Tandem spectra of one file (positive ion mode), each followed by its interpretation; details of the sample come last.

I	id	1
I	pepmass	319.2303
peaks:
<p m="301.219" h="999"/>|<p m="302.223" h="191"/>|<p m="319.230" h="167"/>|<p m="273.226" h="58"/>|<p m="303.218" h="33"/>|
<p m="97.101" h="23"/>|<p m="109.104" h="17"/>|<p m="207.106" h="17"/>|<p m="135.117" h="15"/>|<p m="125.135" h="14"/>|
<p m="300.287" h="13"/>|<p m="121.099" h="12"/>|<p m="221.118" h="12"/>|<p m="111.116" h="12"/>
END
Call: C17H35O3S+; most likely C17H34O3S as [M+H]+. No structure assigned. Likely class: Fatty Acyls. It comes off at 5.4 min.
Peak formulas, by exact mass: 273.226: C16H33OS+ | 301.219: C17H33O2S+ | 319.230: C17H35O3S+ precursor

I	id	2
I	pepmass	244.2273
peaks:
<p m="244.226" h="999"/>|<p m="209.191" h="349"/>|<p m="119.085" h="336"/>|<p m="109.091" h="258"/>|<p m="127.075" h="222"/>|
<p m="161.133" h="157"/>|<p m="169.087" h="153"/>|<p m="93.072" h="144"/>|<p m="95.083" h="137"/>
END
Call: Tentative composition C14H30NO2+. It comes off at 5.4 min.
Peak formulas, by exact mass: 119.085: C9H11+ | 127.075: C7H11O2+ | 209.191: C14H25O+ | 244.226: C14H30NO2+ precursor
Ranked candidates for C14H26O2 [M+NH4]+: 11-methyl-2-methylidenedodecanoic acid, C=C(CCCCCCCCC(C)C)C(=O)O, p=0.11 | none of these, p=0.89

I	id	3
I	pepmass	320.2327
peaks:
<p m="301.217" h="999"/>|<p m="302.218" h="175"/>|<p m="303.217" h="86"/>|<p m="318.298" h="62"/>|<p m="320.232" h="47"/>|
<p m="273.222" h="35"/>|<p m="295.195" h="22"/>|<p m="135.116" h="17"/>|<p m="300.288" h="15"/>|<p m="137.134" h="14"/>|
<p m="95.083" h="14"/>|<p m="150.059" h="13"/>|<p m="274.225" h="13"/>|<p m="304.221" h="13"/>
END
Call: Candidate ion formulas, none certain: C18H30N3O2+ 0.25. It comes off at 5.4 min.

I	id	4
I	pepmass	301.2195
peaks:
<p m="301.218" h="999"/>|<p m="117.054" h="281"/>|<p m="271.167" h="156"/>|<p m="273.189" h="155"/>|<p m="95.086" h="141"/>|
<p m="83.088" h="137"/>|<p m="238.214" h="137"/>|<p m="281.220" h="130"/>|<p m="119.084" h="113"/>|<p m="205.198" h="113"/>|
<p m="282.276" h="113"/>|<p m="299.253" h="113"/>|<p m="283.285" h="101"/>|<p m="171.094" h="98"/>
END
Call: Losses from the precursor: C2H4 to 273.189. Fragments with one fitting formula: 95.086 C7H11+. It comes off at 5.4 min.

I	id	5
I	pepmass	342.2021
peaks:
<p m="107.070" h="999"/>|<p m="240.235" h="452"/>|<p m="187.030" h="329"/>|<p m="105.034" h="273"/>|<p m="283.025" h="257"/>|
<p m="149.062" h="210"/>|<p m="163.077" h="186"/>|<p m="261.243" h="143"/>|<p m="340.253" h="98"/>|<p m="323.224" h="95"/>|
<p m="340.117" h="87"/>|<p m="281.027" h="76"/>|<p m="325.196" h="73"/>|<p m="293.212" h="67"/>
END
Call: C15H33O6S+; most likely C15H32O6S as [M+H]+. No structure assigned. Likely class: Organic sulfuric acids and derivatives. The selected precursor is its M+1 isotope peak. It comes off at 5.4 min.

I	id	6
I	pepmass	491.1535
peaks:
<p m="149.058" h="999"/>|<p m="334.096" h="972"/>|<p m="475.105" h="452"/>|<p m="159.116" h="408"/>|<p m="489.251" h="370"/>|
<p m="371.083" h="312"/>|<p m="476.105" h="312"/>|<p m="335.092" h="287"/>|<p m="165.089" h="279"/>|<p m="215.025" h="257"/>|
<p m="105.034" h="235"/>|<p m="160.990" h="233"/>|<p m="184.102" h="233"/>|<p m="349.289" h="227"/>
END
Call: Tentative composition C24H27O11+. A better scan would help confirm this. Much of the strong signal is not assigned to this ion. It comes off at 5.5 min.

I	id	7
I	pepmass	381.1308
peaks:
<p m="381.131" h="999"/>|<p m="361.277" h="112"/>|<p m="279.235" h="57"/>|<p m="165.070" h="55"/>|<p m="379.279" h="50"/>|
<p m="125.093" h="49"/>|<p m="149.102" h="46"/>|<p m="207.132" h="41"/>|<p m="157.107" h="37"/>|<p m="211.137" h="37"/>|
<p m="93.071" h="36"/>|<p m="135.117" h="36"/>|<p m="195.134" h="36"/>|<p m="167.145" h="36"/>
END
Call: Tentative composition C20H22NaO6+. A better scan would help confirm this. It comes off at 5.5 min.

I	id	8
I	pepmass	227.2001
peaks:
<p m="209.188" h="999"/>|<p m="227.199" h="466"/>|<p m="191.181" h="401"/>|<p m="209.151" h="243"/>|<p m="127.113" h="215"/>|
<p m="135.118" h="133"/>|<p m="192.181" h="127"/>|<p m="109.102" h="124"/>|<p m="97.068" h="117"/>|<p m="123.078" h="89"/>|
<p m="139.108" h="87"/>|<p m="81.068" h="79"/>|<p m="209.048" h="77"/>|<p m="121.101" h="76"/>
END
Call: Ion formula C14H27O2+; adduct and structure open. A better scan would help confirm this. It comes off at 5.5 min.

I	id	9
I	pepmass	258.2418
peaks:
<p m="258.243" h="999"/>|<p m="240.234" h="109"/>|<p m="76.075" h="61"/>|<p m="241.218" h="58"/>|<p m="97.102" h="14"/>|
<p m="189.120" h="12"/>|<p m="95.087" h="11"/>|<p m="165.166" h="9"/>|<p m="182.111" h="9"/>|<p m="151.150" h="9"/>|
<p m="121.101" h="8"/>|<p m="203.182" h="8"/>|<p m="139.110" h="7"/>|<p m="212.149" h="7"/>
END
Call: Tentatively Lauric isopropanolamide, CCCCCCCCCCCC(=O)NCC(C)O or a related isomer (C15H31NO2, [M+H]+). A better scan would help confirm this. It comes off at 5.5 min.
Peak formulas, by exact mass: 76.075: C3H10NO+ | 97.102: C7H13+ | 121.101: C9H13+ | 240.234: C15H30NO+ | 258.243: C15H32NO2+ precursor
Ranked candidates for C15H31NO2 [M+H]+: Lauric isopropanolamide, CCCCCCCCCCCC(=O)NCC(C)O, p=0.53 | N-(3-hydroxypropyl)dodecanamide, CCCCCCCCCCCC(=O)NCCCO, p=0.03 | none of these, p=0.44

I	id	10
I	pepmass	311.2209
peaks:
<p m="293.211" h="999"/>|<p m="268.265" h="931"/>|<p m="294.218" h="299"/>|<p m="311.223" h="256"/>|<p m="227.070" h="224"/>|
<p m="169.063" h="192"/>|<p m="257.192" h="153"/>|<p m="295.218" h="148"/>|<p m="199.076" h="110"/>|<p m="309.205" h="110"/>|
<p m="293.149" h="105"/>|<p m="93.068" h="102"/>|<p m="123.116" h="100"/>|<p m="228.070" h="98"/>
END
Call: C18H31O4+; most likely C18H30O4 as [M+H]+. No structure assigned. It comes off at 5.5 min.

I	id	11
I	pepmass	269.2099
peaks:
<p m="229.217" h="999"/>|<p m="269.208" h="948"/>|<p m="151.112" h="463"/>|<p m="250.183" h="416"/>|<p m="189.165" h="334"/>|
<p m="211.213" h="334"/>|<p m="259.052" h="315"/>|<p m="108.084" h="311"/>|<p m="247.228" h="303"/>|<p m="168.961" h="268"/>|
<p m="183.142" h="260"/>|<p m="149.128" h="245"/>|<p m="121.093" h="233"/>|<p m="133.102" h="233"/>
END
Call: Fragments with one fitting formula: 151.112 C10H15O+. It comes off at 5.5 min.

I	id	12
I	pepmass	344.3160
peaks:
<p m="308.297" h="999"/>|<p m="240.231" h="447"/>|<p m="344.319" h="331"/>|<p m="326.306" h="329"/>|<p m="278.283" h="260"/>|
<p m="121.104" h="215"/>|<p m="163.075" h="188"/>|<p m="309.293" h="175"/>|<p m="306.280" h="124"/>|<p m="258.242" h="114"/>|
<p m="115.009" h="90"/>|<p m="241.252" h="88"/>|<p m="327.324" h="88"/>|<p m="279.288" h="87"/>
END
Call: A weak lead: Cer 20:0;O2, C20H41NO3, [M+H]+. It comes off at 5.5 min.
Peak formulas, by exact mass: 240.231: C15H30NO+ | 241.252: C16H33O+ | 258.242: C15H32NO2+ | 278.283: C19H36N+ | 308.297: C20H38NO+ | 326.306: C20H40NO2+ | 344.319: C20H42NO3+ precursor

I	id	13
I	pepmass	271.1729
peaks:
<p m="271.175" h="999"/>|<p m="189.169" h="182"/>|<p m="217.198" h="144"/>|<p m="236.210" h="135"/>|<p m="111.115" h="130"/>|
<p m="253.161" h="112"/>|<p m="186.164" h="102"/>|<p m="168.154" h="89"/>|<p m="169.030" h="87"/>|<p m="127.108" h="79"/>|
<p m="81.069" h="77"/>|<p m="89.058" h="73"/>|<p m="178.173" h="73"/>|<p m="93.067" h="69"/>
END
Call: Losses from the precursor: H2O to 253.161. Fragments with one fitting formula: 89.058 C4H9O2+. It comes off at 5.5 min.

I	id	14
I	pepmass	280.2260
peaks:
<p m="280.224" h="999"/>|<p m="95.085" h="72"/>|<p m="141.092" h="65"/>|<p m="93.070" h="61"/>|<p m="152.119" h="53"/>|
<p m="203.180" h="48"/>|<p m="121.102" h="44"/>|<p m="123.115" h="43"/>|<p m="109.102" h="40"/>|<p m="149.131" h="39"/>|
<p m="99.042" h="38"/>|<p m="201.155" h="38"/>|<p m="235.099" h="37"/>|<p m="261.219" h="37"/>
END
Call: Fragments with one fitting formula: 141.092 C8H13O2+, 121.102 C9H13+, 109.102 C8H13+, 95.085 C7H11+, 93.070 C7H9+. Candidate ion formulas, none certain: C17H30NO2+ 0.49. It comes off at 5.5 min.

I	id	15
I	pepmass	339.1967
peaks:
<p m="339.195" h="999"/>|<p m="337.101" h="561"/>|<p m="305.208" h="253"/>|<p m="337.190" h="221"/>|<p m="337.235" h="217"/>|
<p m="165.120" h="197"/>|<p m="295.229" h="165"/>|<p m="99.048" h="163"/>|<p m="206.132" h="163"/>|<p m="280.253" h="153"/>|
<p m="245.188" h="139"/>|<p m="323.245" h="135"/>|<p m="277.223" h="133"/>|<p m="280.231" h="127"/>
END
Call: Losses from the precursor: H2S to 305.208. It comes off at 5.6 min.

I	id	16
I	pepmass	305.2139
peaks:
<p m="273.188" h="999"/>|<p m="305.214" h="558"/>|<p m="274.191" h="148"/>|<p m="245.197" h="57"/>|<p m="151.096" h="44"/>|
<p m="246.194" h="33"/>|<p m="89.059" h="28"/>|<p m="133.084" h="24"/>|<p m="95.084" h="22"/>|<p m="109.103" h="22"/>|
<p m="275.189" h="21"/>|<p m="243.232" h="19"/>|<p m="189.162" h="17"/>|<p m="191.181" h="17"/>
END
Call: Losses from the precursor: CH4O to 273.188. Candidate ion formulas, none certain: C16H33O3S+ 0.34. It comes off at 5.6 min.

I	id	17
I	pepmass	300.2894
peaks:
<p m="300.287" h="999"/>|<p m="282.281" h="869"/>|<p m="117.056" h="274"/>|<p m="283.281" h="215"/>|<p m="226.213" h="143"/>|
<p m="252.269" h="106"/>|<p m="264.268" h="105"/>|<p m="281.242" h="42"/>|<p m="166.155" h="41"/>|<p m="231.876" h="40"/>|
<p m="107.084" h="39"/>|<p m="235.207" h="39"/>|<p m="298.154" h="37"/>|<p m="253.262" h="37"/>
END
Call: C18H38NO2+; most likely C18H37NO2 as [M+H]+. No structure assigned. It comes off at 5.6 min.
Peak formulas, by exact mass: 107.084: C8H11+ | 252.269: C17H34N+ | 264.268: C18H34N+ | 282.281: C18H36NO+ | 300.287: C18H38NO2+ precursor

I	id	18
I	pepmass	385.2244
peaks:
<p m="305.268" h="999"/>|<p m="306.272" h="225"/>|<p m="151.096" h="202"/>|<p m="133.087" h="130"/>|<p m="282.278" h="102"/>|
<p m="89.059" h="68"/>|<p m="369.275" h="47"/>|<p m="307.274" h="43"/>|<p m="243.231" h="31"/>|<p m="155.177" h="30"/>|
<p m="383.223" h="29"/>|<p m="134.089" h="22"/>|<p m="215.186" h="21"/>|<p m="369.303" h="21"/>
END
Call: Tentatively 2-[2-(2-undecoxyethoxy)ethoxy]ethyl hydrogen sulfate, CCCCCCCCCCCOCCOCCOCCOS(=O)(=O)O or a related isomer (C17H36O7S, [M+H]+). Likely class: Organic sulfuric acids and derivatives. A better scan would help confirm this. It comes off at 5.6 min.
Peak formulas, by exact mass: 89.059: C4H9O2+ | 151.096: C6H15O4+ | 305.268: C17H37O4+
Ranked candidates for C17H36O7S [M+H]+: 2-[2-(2-undecoxyethoxy)ethoxy]ethyl hydrogen sulfate, CCCCCCCCCCCOCCOCCOCCOS(=O)(=O)O, p=0.56 | none of these, p=0.44

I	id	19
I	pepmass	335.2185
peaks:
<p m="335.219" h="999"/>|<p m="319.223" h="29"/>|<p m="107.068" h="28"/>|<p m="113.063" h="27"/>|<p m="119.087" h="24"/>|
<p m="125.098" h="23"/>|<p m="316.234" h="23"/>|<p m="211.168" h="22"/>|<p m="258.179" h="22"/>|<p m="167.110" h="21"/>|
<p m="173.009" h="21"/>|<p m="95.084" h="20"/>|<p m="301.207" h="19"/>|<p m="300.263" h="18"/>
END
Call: Tentative composition C20H31O4+. A better scan would help confirm this. It comes off at 5.6 min.

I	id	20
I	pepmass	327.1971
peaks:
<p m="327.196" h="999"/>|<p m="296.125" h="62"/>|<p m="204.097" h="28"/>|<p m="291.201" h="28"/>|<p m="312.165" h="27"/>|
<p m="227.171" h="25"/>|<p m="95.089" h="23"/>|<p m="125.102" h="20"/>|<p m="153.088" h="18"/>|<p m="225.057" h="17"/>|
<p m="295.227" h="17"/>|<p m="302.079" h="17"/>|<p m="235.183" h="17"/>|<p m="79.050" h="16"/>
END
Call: Tentative composition C18H31O3S+. A better scan would help confirm this. It comes off at 5.6 min.

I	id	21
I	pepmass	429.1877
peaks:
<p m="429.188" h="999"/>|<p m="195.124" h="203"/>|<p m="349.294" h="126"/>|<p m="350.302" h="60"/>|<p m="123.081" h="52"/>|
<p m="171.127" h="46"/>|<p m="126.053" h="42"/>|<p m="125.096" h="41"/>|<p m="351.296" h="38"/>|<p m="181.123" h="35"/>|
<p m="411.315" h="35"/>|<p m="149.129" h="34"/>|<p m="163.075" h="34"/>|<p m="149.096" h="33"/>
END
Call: Tentative composition C22H30NaO7+. A better scan would help confirm this. It comes off at 5.6 min.

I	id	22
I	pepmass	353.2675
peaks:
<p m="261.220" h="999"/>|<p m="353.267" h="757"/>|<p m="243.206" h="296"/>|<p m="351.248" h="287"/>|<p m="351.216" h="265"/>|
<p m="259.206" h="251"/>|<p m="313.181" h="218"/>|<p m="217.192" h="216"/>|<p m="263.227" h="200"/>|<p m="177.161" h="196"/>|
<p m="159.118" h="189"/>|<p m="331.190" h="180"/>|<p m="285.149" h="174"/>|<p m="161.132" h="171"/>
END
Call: Tentative composition C21H37O4+. It comes off at 5.6 min.

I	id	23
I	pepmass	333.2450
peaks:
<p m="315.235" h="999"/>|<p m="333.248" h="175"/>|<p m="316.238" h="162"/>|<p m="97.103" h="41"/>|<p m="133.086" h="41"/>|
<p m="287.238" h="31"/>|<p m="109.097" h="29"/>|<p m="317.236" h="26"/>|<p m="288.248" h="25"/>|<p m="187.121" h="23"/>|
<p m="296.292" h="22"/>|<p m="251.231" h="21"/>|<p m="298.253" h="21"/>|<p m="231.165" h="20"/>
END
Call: Losses from the precursor: H2O to 315.235. Candidate ion formulas, none certain: C18H37O3S+ 0.42. It comes off at 5.6 min.

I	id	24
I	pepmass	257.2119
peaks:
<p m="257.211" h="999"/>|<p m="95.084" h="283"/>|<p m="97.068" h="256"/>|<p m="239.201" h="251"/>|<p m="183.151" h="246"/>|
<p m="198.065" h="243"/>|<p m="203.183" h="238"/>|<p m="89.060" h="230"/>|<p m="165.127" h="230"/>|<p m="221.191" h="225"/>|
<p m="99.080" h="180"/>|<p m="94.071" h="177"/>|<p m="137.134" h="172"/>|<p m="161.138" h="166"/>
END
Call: Tentative composition C15H29O3+. It comes off at 5.6 min.

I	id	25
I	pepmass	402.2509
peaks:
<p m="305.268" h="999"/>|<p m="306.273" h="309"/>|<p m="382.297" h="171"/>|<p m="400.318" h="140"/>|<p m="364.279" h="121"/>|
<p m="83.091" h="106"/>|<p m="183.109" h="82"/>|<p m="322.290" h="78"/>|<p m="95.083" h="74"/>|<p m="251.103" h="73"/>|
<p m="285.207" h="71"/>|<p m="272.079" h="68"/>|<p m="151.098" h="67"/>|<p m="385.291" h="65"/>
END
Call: C17H40NO7S+; most likely C17H36O7S as [M+NH4]+. No structure assigned. A better scan would help confirm this. It comes off at 5.6 min.
Peak formulas, by exact mass: 285.207: C16H29O4+ | 305.268: C17H37O4+
Ranked candidates for C17H36O7S [M+NH4]+: 2-[2-(2-undecoxyethoxy)ethoxy]ethyl hydrogen sulfate, CCCCCCCCCCCOCCOCCOCCOS(=O)(=O)O, p=0.34 | none of these, p=0.66

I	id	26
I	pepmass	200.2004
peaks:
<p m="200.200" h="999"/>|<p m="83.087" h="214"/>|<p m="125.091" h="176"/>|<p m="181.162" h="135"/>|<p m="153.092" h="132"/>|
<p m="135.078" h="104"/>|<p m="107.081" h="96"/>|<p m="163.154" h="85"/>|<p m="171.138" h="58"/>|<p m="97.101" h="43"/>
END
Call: Tentative composition C12H26NO+. It comes off at 5.7 min.

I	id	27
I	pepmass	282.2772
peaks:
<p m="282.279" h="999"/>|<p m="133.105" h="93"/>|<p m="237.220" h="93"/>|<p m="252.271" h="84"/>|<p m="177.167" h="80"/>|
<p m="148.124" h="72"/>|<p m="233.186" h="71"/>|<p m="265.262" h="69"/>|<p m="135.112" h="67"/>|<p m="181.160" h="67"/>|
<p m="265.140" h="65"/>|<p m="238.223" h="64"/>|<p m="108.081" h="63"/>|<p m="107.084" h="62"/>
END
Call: Ion formula C18H36NO+; adduct and structure open. A better scan would help confirm this. It comes off at 5.7 min.

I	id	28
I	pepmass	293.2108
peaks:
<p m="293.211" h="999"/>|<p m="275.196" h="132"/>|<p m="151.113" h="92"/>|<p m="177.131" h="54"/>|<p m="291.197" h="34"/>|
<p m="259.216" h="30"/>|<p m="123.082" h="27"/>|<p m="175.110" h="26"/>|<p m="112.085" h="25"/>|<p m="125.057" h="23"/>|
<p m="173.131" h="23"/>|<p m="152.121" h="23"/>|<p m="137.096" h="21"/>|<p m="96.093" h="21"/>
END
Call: Ion formula C18H29O3+; adduct and structure open. It comes off at 5.7 min.

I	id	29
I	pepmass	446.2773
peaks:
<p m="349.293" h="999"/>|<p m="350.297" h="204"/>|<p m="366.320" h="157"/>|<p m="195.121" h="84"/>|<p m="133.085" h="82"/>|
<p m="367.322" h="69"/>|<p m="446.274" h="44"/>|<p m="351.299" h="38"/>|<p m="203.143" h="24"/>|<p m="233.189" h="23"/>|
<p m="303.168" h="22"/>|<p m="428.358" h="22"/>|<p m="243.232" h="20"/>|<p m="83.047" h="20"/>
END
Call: Tentatively CCCCCCCCCCCOCCOCCOCCOCCOS(=O)(=O)O or a related isomer (C19H40O8S, [M+NH4]+). Likely class: Organic sulfuric acids and derivatives. It comes off at 5.7 min.
Peak formulas, by exact mass: 133.085: C6H13O3+ | 349.293: C19H41O5+ | 446.274: C19H44NO8S+ precursor
Ranked candidates for C19H40O8S [M+NH4]+: CCCCCCCCCCCOCCOCCOCCOCCOS(=O)(=O)O, p=0.60 | none of these, p=0.40

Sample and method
Organism: Homo sapiens
Acquired on: maXis
Preparation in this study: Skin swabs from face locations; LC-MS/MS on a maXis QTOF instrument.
Time: day 1, 4 hours after first use
Treatment: Colgate facial cleanser
Material: facial skin swab
Project: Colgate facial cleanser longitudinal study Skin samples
